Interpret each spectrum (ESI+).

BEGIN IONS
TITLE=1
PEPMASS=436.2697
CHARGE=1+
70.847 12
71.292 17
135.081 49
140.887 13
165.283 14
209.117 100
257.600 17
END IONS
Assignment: Fragment formulas: 209.117 C12H17O3+, 135.081 C9H11O+. Best ion formula, uncertain: C24H38NO6+. Confidence 0.58. It comes off at 2.9 min.

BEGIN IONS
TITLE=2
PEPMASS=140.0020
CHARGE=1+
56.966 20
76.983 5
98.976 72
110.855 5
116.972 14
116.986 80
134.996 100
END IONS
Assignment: Reads as inorganic or metal-containing ion. Confidence 0.80. It comes off at 3.0 min.

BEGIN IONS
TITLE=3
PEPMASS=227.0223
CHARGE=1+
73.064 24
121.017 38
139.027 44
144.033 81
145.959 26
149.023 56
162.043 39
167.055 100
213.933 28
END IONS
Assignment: Reads as siloxane background ion. A better scan would help confirm this. Confidence 0.93. The spectrum may be mixed. It comes off at 3.0 min.

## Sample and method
Organism or sample type: Homo sapiens
Mass spectrometer: Thermo Scientific Q Exactive Orbitrap
Study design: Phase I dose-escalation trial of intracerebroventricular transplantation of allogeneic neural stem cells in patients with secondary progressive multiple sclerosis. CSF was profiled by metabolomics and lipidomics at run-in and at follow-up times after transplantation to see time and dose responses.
Material: cerebrospinal fluid
Time: run-in end (before transplantation)
Clinical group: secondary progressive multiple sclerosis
Method: lipidomics positive mode
Treatment: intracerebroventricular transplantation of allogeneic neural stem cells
Title: Intracerebroventricular Transplantation of Foetal Allogeneic Neural Stem Cells in Patients with Secondary Progressive Multiple Sclerosis (hNSC-SPMS): a phase I dose-escalation clinical trial - Metabolomics Analysis of Human CSF
Repository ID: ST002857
